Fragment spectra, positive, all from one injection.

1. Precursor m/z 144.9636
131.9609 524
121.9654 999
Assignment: Reads as inorganic or metal-containing ion. RT = 615 s

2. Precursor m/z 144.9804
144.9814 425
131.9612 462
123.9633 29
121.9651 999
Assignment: Reads as inorganic or metal-containing ion. RT = 620 s

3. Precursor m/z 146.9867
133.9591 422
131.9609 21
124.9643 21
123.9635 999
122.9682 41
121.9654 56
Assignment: Reads as inorganic or metal-containing ion. RT = 621 s

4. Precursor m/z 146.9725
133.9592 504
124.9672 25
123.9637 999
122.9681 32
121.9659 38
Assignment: Reads as inorganic or metal-containing ion. RT = 622 s

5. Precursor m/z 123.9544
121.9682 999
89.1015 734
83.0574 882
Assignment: Reads as inorganic or metal-containing ion. This scan alone may not settle the call. RT = 622 s

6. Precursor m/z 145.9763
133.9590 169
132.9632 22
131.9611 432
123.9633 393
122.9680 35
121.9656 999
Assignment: Reads as inorganic or metal-containing ion. RT = 622 s

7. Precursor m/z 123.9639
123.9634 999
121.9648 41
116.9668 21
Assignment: Reads as inorganic or metal-containing ion. This scan alone may not settle the call. RT = 623 s

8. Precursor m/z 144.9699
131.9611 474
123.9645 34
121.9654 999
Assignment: Reads as inorganic or metal-containing ion. RT = 624 s

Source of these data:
Mass spectrometer: maXis
Study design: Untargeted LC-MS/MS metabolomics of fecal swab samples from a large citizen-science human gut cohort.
Run type: blank
Project: AmericanGut3K dataset
